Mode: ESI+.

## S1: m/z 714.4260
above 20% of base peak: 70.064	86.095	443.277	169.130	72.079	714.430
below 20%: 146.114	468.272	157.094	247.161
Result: Fragments with one fitting formula: 72.079 C4H10N+, 70.064 C4H8N+. Commonly read as 70.064 (proline immonium), though other structures fit. No confident formula. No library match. Observed at 4.6 min.

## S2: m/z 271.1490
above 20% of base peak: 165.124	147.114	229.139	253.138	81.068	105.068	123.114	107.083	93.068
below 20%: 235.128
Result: No confident formula. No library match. Observed at 4.9 min.

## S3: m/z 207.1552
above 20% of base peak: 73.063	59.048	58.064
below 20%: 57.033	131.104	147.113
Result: Fragments with one fitting formula: 58.064 C3H8N+. No confident formula. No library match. Observed at 4.5 min.

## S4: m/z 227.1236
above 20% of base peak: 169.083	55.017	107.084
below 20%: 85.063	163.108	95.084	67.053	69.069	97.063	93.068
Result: Fragments with one fitting formula: 69.069 C5H9+. No confident formula. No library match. Observed at 4.7 min.

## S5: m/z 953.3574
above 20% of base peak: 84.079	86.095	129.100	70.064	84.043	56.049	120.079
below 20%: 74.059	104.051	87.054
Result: Fragments with one fitting formula: 74.059 C3H8NO+, 70.064 C4H8N+, 56.049 C3H6N+. Commonly read as 70.064 (proline immonium), though other structures fit. No confident formula. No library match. Observed at 4.6 min.

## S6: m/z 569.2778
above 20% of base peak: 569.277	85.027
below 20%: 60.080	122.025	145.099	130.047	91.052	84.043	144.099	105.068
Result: Fragments with one fitting formula: 60.080 C3H10N+. No confident formula. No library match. Observed at 4.8 min.

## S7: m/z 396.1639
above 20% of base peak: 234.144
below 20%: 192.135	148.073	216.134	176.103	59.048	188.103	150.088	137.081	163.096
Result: Fragments with one fitting formula: 59.048 C3H7O+. Candidate ion formulas, none certain: C17H27NNaO8+ 0.13; C19H26NO8+ 0.10. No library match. Observed at 4.7 min.

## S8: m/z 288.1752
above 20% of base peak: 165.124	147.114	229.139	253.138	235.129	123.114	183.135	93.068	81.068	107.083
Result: No confident formula. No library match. Observed at 4.8 min.

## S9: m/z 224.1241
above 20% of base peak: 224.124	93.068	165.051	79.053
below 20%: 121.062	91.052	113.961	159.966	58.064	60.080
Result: Fragments with one fitting formula: 60.080 C3H10N+, 58.064 C3H8N+. No confident formula. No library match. Observed at 4.5 min.

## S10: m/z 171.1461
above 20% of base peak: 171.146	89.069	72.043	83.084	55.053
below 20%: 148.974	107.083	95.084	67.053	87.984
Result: Fragments with one fitting formula: 72.043 C3H6NO+. No confident formula. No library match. Observed at 4.8 min.

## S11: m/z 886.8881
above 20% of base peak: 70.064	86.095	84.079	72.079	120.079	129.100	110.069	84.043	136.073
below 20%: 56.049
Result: Fragments with one fitting formula: 84.079 C5H10N+, 72.079 C4H10N+, 70.064 C4H8N+, 56.049 C3H6N+. Commonly read as 84.079 (lysine or pipecolate immonium), 70.064 (proline immonium), though other structures fit. No confident formula. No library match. Observed at 4.9 min.

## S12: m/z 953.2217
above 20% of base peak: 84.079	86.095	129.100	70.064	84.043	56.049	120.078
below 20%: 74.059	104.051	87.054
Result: Fragments with one fitting formula: 74.059 C3H8NO+, 70.064 C4H8N+, 56.049 C3H6N+. Commonly read as 70.064 (proline immonium), though other structures fit. No confident formula. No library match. Observed at 4.6 min.

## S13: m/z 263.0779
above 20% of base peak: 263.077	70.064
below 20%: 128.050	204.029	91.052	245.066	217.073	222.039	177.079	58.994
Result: Neutral losses: H2O to 245.066. Fragments with one fitting formula: 70.064 C4H8N+. Commonly read as 70.064 (proline immonium), though other structures fit. No confident formula. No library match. Observed at 4.4 min.

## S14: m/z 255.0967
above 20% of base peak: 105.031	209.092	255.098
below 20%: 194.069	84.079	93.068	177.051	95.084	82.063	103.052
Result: No confident formula. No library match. Observed at 4.5 min.

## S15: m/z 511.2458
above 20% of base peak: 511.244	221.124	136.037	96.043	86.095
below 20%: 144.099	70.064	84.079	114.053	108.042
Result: Fragments with one fitting formula: 70.064 C4H8N+. Commonly read as 70.064 (proline immonium), though other structures fit. No confident formula. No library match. Observed at 4.5 min.

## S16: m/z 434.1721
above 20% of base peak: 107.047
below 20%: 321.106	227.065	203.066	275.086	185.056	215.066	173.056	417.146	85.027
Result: Candidate ion formulas, none certain: C19H29N3NaO5S+ 0.08. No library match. Observed at 4.7 min.

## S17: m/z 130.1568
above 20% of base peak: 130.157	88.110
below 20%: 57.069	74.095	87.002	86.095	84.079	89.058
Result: Neutral losses: C3H6 to 88.110. Fragments with one fitting formula: 86.095 C5H12N+, 74.095 C4H12N+, 57.069 C4H9+. No confident formula. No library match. Observed at 4.9 min.

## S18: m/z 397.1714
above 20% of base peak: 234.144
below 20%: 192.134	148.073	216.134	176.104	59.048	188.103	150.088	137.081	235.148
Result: Fragments with one fitting formula: 59.048 C3H7O+. Candidate ion formulas, none certain: C16H29O11+ 0.48. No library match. Observed at 4.8 min.

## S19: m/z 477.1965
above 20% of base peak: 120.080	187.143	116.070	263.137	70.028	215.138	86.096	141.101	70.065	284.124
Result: Fragments with one fitting formula: 120.080 C8H10N+, 116.070 C5H10NO2+, 86.096 C5H12N+, 70.065 C4H8N+, 70.028 C3H4NO+. Commonly read as 120.080 (phenylalanine immonium), 86.096 (leucine or isoleucine immonium), 70.065 (proline immonium), though other structures fit. No confident formula. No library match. Observed at 4.4 min.

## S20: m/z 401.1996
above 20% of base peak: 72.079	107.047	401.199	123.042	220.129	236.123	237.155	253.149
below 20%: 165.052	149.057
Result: Fragments with one fitting formula: 72.079 C4H10N+. No confident formula. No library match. Observed at 4.5 min.

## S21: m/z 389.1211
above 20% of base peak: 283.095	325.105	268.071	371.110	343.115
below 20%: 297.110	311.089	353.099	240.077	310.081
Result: Neutral losses: 2 H2O to 353.099. Fragment formulas: 371.110 C20H19O7+, 343.115 C19H19O6+, 325.105 C19H17O5+, 311.089 C18H15O5+, 297.110 C18H17O4+, 283.095 C17H15O4+. C20H21O8+; most likely C20H20O8 as [M+H]+. No structure assigned. (p = 0.83). Observed at 4.3 min.

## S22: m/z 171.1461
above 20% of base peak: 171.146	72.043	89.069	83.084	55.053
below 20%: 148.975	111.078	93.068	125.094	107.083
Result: Fragments with one fitting formula: 83.084 C6H11+, 72.043 C3H6NO+. No confident formula. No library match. Observed at 4.5 min.

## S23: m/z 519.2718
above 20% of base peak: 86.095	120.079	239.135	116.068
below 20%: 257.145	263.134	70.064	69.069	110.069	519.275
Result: Fragments with one fitting formula: 70.064 C4H8N+, 69.069 C5H9+. No confident formula. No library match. Observed at 4.9 min.

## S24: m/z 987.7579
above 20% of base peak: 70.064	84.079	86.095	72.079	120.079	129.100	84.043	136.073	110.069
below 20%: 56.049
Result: Fragments with one fitting formula: 84.079 C5H10N+, 72.079 C4H10N+, 70.064 C4H8N+, 56.049 C3H6N+. Commonly read as 84.079 (lysine or pipecolate immonium), 70.064 (proline immonium), though other structures fit. No confident formula. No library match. Observed at 4.9 min.

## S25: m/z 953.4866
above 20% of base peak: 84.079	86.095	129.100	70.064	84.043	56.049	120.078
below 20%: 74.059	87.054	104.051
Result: Fragments with one fitting formula: 74.059 C3H8NO+, 70.064 C4H8N+, 56.049 C3H6N+. Commonly read as 70.064 (proline immonium), though other structures fit. No confident formula. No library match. Observed at 4.6 min.

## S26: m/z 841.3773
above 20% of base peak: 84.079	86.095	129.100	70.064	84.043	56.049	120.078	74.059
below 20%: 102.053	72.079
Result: Fragments with one fitting formula: 74.059 C3H8NO+, 72.079 C4H10N+, 70.064 C4H8N+, 56.049 C3H6N+. Commonly read as 70.064 (proline immonium), though other structures fit. No confident formula. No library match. Observed at 4.6 min.

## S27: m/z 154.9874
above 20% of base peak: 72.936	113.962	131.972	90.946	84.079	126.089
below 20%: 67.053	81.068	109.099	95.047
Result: Reads as inorganic or metal-containing ion. (p = 0.80). Observed at 4.5 min.

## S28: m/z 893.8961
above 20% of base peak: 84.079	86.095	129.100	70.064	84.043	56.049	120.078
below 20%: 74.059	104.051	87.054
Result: Fragments with one fitting formula: 74.059 C3H8NO+, 70.064 C4H8N+, 56.049 C3H6N+. Commonly read as 70.064 (proline immonium), though other structures fit. No confident formula. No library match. Observed at 4.6 min.

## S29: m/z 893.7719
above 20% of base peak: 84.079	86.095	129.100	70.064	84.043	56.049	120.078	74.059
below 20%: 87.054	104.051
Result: Fragments with one fitting formula: 74.059 C3H8NO+, 70.064 C4H8N+, 56.049 C3H6N+. Commonly read as 70.064 (proline immonium), though other structures fit. No confident formula. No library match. Observed at 4.6 min.

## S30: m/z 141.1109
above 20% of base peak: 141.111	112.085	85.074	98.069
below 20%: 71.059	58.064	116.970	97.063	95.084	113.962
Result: Fragments with one fitting formula: 71.059 C3H7N2+, 58.064 C3H8N+. No confident formula. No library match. Observed at 4.7 min.

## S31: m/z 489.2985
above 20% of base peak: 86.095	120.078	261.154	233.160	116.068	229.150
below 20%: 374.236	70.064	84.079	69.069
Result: Fragments with one fitting formula: 84.079 C5H10N+, 70.064 C4H8N+, 69.069 C5H9+. No confident formula. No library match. Observed at 4.6 min.

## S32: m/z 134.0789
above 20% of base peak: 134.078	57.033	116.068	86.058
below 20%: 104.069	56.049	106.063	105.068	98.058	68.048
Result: Neutral losses: H2O to 116.068, CH2O to 104.069. Fragments with one fitting formula: 57.033 C3H5O+, 56.049 C3H6N+. No confident formula. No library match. Observed at 4.6 min.

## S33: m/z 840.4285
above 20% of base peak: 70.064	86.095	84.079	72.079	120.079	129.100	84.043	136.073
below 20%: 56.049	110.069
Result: Fragments with one fitting formula: 84.079 C5H10N+, 72.079 C4H10N+, 70.064 C4H8N+, 56.049 C3H6N+. Commonly read as 84.079 (lysine or pipecolate immonium), 70.064 (proline immonium), though other structures fit. No confident formula. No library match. Observed at 4.9 min.

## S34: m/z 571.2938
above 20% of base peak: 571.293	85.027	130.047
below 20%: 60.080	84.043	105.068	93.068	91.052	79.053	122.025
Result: Fragments with one fitting formula: 60.080 C3H10N+. No confident formula. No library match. Observed at 4.8 min.

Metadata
Organism: Mus musculus
Acquired on: Q Exactive
Material: feces
Strain: C57BL/6J
Method: Q Exactive
Title: Hyperglycemic Gut Antibiotic Resilience
Accession: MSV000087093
